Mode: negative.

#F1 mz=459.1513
mz 139.0402 intens 1.00 = C7H7O3-,
mz 161.0456 intens 0.95 = C6H9O5-,
mz 138.0323 intens 0.90 = C7H6O3-•,
mz 123.0089 intens 0.71,
mz 96.9696 intens 0.62,
mz 301.0938 intens 0.54 = C13H17O8-,
mz 124.0166 intens 0.47 = C6H4O3-•,
mz 71.0138 intens 0.43 = C3H3O2-,
mz 59.0139 intens 0.29 = C2H3O2-,
mz 101.0244 intens 0.26 = C4H5O3-,
mz 113.0244 intens 0.23 = C5H5O3-,
mz 85.0295 intens 0.23 = C4H5O2-,
mz 78.9591 intens 0.22,
mz 73.0295 intens 0.14 = C3H5O2-,
mz 115.0400 intens 0.08 = C5H7O3-,
mz 99.0087 intens 0.08 = C4H3O3-,
mz 159.0294 intens 0.04 = C6H7O5-
Likely formula C20H28O12 ([M-H]-, ion C20H27O12-). (p = 0.84). Energy setting: 27.5.
Chance of each structure for C20H28O12 [M-H]-: COC(=O)CC(C)(O)CC(=O)OCC1OC(Oc2ccc(O)c(OC)c2)C(O)C(O)C1O (in silico) 0.13 | none of these 0.87

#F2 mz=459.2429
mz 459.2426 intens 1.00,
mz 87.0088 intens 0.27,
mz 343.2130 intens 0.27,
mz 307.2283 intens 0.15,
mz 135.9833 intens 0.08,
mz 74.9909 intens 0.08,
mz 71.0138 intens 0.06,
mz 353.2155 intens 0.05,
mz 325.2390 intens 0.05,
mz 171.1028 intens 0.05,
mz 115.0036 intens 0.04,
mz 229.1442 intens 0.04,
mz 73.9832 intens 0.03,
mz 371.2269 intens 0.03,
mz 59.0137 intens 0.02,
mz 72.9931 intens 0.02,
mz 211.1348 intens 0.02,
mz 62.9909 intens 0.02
Small ions: 171.1028 C9H15O3-, 115.0036 C4H3O4-, 87.0088 C3H3O3-, 72.9931 C2HO3-, 71.0138 C3H3O2-, 59.0137 C2H3O2-. Ranked ion formulas (unconfirmed): C23H39O7S- 0.50. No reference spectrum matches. Energy setting: 27.5.

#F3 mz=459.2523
mz 152.9958 intens 1.00 = C3H6O5P-,
mz 78.9590 intens 0.42 = O3P-,
mz 459.2522 intens 0.39 = C23H40O7P- precursor,
mz 96.9694 intens 0.04 = H2O4P-
Likely the lipid LPA 20:3 (C23H41O7P, [M-H]-). (p = 0.88). Energy setting: 27.5.

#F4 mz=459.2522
mz 277.2173 intens 1.00 = C18H29O2-,
mz 459.2521 intens 0.60 = C23H40O7P- precursor,
mz 78.9590 intens 0.17 = O3P-,
mz 181.0270 intens 0.10 = C5H10O5P-,
mz 125.0011 intens 0.08 = C2H6O4P-,
mz 152.9958 intens 0.08 = C3H6O5P-
Tentatively CCC=CCC=CCC=CCCCCCCCC(=O)OCC(O)COP(=O)(O)OCC or a related isomer (C23H41O7P, [M-H]-). Likely class: Glycerophospholipids. (p = 0.53). Energy setting: 27.5.
Chance of each structure for C23H41O7P [M-H]-: CCC=CCC=CCC=CCCCCCCCC(=O)OCC(O)COP(=O)(O)OCC 0.53 | CCC=CCC=CCC=CCCCCCCCC(=O)OC(CO)COP(=O)(O)OCC (in silico) 0.03 | none of these 0.44

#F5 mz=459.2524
mz 277.2174 intens 1.00 = C18H29O2-,
mz 459.2521 intens 0.71 = C23H40O7P- precursor,
mz 78.9591 intens 0.15 = O3P-,
mz 181.0271 intens 0.13 = C5H10O5P-,
mz 125.0011 intens 0.07 = C2H6O4P-,
mz 152.9959 intens 0.06 = C3H6O5P-,
mz 199.0386 intens 0.04 = C5H12O6P-
Tentatively CCC=CCC=CCC=CCCCCCCCC(=O)OCC(O)COP(=O)(O)OCC or a related isomer (C23H41O7P, [M-H]-). Likely class: Glycerophospholipids. (p = 0.53). Energy setting: 27.5.
Chance of each structure for C23H41O7P [M-H]-: CCC=CCC=CCC=CCCCCCCCC(=O)OCC(O)COP(=O)(O)OCC 0.53 | CCC=CCC=CCC=CCCCCCCCC(=O)OC(CO)COP(=O)(O)OCC (in silico) 0.03 | none of these 0.44

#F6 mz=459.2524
mz 152.9959 intens 1.00 = C3H6O5P-,
mz 78.9590 intens 0.39 = O3P-,
mz 459.2522 intens 0.35 = C23H40O7P- precursor
Likely the lipid LPA 20:3 (C23H41O7P, [M-H]-). (p = 0.88). Energy setting: 27.5.

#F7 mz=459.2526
mz 152.9959 intens 1.00 = C3H6O5P-,
mz 78.9590 intens 0.43 = O3P-,
mz 459.2521 intens 0.35 = C23H40O7P- precursor,
mz 96.9697 intens 0.04 = H2O4P-
Likely the lipid LPA 20:3 (C23H41O7P, [M-H]-). (p = 0.88). Energy setting: 27.5.

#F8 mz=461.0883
mz 461.0885 intens 1.00 = C25H17O9- precursor,
mz 431.0410 intens 0.89,
mz 417.0617 intens 0.27 = C23H13O8- loss of C2H4O,
mz 418.0695 intens 0.20 = C23H14O8-•,
mz 446.0652 intens 0.05
Likely formula C25H18O9 ([M-H]-, ion C25H17O9-). (p = 0.89). Energy setting: 27.5.
Chance of each structure for C25H18O9 [M-H]-: COc1cc(-c2oc3cc(=O)cc4oc(-c5ccc(O)c(O)c5)cc(c2O)c43)cc(OC)c1O 0.12 | none of these 0.88

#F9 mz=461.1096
mz 127.0400 intens 1.00 = C6H7O3-,
mz 155.0350 intens 0.68 = C7H7O4-,
mz 199.0249 intens 0.64 = C8H7O6-,
mz 111.0451 intens 0.55 = C6H7O2-,
mz 119.0503 intens 0.11 = C8H7O-,
mz 261.0771 intens 0.07 = C14H13O5-,
mz 81.0345 intens 0.07 = C5H5O-,
mz 137.0251 intens 0.07 = C7H5O3-,
mz 163.0401 intens 0.05 = C9H7O3-,
mz 93.0344 intens 0.05 = C6H5O-
Likely formula C22H22O11 ([M-H]-, ion C22H21O11-). (p = 0.81). Energy setting: 27.5.

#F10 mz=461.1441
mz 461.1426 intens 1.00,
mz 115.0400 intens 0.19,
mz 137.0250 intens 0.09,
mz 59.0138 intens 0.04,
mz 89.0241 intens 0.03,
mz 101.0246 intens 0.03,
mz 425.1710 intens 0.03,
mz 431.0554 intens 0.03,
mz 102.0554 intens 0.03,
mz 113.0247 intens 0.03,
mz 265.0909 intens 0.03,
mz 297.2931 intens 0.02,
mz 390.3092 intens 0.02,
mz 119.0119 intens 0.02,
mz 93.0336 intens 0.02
Small ions: 115.0400 C5H7O3-, 113.0247 C5H5O3-, 101.0246 C4H5O3-, 89.0241 C3H5O3-, 59.0138 C2H3O2-. Ranked ion formulas (unconfirmed): C17H26N4O9P- 0.09. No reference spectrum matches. Energy setting: 27.5.

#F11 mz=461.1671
mz 197.0457 intens 1.00 = C9H9O5-,
mz 179.0350 intens 0.51 = C9H7O4-,
mz 72.9930 intens 0.48 = C2HO3-,
mz 135.0452 intens 0.28 = C8H7O2-,
mz 123.0452 intens 0.22 = C7H7O2-
Tentative composition C20H29O12-. (p = 0.77). Energy setting: 27.5.

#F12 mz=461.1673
mz 197.0457 intens 1.00 = C9H9O5-,
mz 179.0352 intens 0.49 = C9H7O4-,
mz 72.9930 intens 0.44 = C2HO3-,
mz 135.0453 intens 0.26 = C8H7O2-,
mz 123.0453 intens 0.21 = C7H7O2-
Tentative composition C20H29O12-. (p = 0.77). Energy setting: 27.5.

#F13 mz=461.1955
mz 152.9958 intens 1.00 = C3H6O5P-,
mz 461.1953 intens 0.53 = C21H34O9P- precursor,
mz 78.9590 intens 0.48 = O3P-,
mz 96.9696 intens 0.07 = H2O4P-
Tentative composition C21H34O9P-. (p = 0.57). Energy setting: 27.5.

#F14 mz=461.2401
mz 131.0714 intens 1.00 = C6H11O3-,
mz 85.0658 intens 0.14 = C5H9O-
Tentative composition C22H37O10-. (p = 0.52). Energy setting: 27.5.

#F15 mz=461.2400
mz 461.2391 intens 1.00 = C22H37O10- precursor,
mz 155.1079 intens 0.35 = C9H15O2-,
mz 125.0971 intens 0.29 = C8H13O-,
mz 217.1079 intens 0.24 = C10H17O5-,
mz 187.0976 intens 0.19 = C9H15O4-,
mz 171.1025 intens 0.17 = C9H15O3-,
mz 215.1284 intens 0.14 = C11H19O4-,
mz 197.1182 intens 0.10 = C11H17O3-,
mz 199.0981 intens 0.08 = C10H15O4-,
mz 59.0138 intens 0.08 = C2H3O2-,
mz 153.1281 intens 0.08 = C10H17O-,
mz 273.1345 intens 0.06 = C13H21O6-,
mz 291.1447 intens 0.06 = C13H23O7-,
mz 345.2288 intens 0.06 = C18H33O6-,
mz 71.0137 intens 0.04 = C3H3O2-,
mz 137.0967 intens 0.02 = C9H13O-,
mz 97.0655 intens 0.02 = C6H9O-,
mz 115.0037 intens 0.02 = C4H3O4-
Tentative composition C22H37O10-. (p = 0.84). Energy setting: 27.5.

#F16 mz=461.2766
mz 327.2180 intens 1.00 = C18H31O5-,
mz 59.0138 intens 0.72 = C2H3O2-,
mz 152.9958 intens 0.44,
mz 171.1028 intens 0.32 = C9H15O3-,
mz 78.9591 intens 0.25,
mz 211.1344 intens 0.16 = C12H19O3-,
mz 91.0400 intens 0.15 = C3H7O3-,
mz 309.2068 intens 0.15 = C18H29O4-,
mz 401.2559 intens 0.10 = C21H37O7- loss of C2H4O2,
mz 85.0294 intens 0.10 = C4H5O2-,
mz 229.1447 intens 0.08 = C12H21O4-,
mz 183.1388 intens 0.07 = C11H19O2-,
mz 137.0980 intens 0.05 = C9H13O-
Tentative composition C23H41O9-. (p = 0.75). Energy setting: 27.5.

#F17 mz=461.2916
mz 461.2922 intens 1.00 = C27H41O6- precursor,
mz 345.2438 intens 0.71 = C22H33O3-,
mz 363.2548 intens 0.25 = C22H35O4- loss of C5H6O2,
mz 347.2599 intens 0.16 = C22H35O3-,
mz 279.2333 intens 0.14 = C18H31O2-,
mz 219.1759 intens 0.04 = C15H23O-,
mz 301.2514 intens 0.03
Tentative composition C27H41O6-. (p = 0.58). Energy setting: 27.5.

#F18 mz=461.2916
mz 461.2916 intens 1.00 = C27H41O6- precursor,
mz 345.2440 intens 0.60 = C22H33O3-,
mz 363.2543 intens 0.16 = C22H35O4- loss of C5H6O2,
mz 347.2592 intens 0.10 = C22H35O3-,
mz 179.1441 intens 0.03 = C12H19O-,
mz 417.3029 intens 0.03 = C26H41O4- loss of CO2,
mz 61.9883 intens 0.03
Tentative composition C27H41O6-. (p = 0.58). Energy setting: 27.5.

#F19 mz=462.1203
mz 374.1403 intens 1.00 = C23H20NO4- loss of C2O4,
mz 314.0823 intens 0.19 = C20H12NO3-,
mz 329.1070 intens 0.18 = C21H15NO3-•,
mz 344.1298 intens 0.18 = C22H18NO3-,
mz 345.1369 intens 0.13 = C22H19NO3-•,
mz 316.0988 intens 0.11 = C20H14NO3-,
mz 343.0864 intens 0.08,
mz 418.1306 intens 0.08 = C24H20NO6- loss of CO2,
mz 330.1144 intens 0.07 = C21H16NO3-,
mz 301.1111 intens 0.06,
mz 388.1199 intens 0.06 = C23H18NO5- loss of C2H2O3,
mz 315.0906 intens 0.06,
mz 358.1126 intens 0.05,
mz 344.0925 intens 0.05 = C21H14NO4-,
mz 299.0954 intens 0.04
Tentative composition C25H20NO8-. (p = 0.62). Energy setting: 27.5.

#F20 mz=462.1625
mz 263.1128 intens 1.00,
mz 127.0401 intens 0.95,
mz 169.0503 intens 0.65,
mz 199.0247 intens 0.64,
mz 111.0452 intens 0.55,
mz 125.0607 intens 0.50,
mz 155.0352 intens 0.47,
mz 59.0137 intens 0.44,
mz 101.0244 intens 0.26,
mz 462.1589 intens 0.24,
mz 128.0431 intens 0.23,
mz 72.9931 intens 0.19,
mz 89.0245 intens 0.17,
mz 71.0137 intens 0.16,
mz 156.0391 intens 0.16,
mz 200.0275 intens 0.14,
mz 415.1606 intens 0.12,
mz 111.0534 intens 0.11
Ranked ion formulas (unconfirmed): C19H28NO12- 0.78. Assuming C19H28NO12-: assigned ions: 263.1128 C11H19O7-, 199.0247 C8H7O6-, 169.0503 C8H9O4-, 155.0352 C7H7O4-, 127.0401 C6H7O3-, 125.0607 C7H9O2-, 111.0452 C6H7O2-, 101.0244 C4H5O3-, 89.0245 C3H5O3-, 72.9931 C2HO3-, 71.0137 C3H3O2-, 59.0137 C2H3O2-. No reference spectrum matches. Energy setting: 27.5.

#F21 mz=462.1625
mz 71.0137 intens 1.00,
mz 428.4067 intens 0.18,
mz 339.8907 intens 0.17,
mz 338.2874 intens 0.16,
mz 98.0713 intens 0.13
Small ions: 71.0137 C3H3O2-. Ranked ion formulas (unconfirmed): C19H28NO12- 0.16. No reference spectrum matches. Energy setting: 27.5.

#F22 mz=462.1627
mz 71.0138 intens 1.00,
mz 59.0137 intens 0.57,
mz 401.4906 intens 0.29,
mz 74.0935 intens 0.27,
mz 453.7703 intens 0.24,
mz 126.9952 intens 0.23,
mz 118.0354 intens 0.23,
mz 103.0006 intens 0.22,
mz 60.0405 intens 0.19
Small ions: 71.0138 C3H3O2-, 59.0137 C2H3O2-. No confident formula. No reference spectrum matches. Energy setting: 27.5.

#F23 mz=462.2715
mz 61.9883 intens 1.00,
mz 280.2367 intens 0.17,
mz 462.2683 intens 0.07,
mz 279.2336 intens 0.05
No confident formula. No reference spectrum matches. Energy setting: 27.5.

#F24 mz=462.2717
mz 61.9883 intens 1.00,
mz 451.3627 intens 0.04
Ranked ion formulas (unconfirmed): C22H40NO9- 0.27. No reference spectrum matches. Energy setting: 27.5.

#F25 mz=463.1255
mz 72.9930 intens 1.00 = C2HO3-,
mz 197.0457 intens 0.98 = C9H9O5-,
mz 179.0351 intens 0.96 = C9H7O4-,
mz 164.0479 intens 0.88 = C9H8O3-•,
mz 223.0617 intens 0.77 = C11H11O5-,
mz 59.0138 intens 0.53 = C2H3O2-,
mz 101.0244 intens 0.44 = C4H5O3-,
mz 208.0375 intens 0.42 = C10H8O5-•,
mz 71.0138 intens 0.41 = C3H3O2-,
mz 135.0453 intens 0.35 = C8H7O2-,
mz 89.0244 intens 0.34 = C3H5O3-,
mz 301.2016 intens 0.33,
mz 149.0244 intens 0.30 = C8H5O3-,
mz 345.1338 intens 0.30 = C19H21O6-,
mz 123.0448 intens 0.25 = C7H7O2-,
mz 330.1111 intens 0.24 = C18H18O6-•,
mz 87.0087 intens 0.22 = C3H3O3-,
mz 113.0245 intens 0.20 = C5H5O3-
Tentative composition C22H23O11-. (p = 0.74). Energy setting: 27.5.

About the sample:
Species named by the depositors: Coptis chinensis
Mass spectrometer: Q Exactive
Dataset: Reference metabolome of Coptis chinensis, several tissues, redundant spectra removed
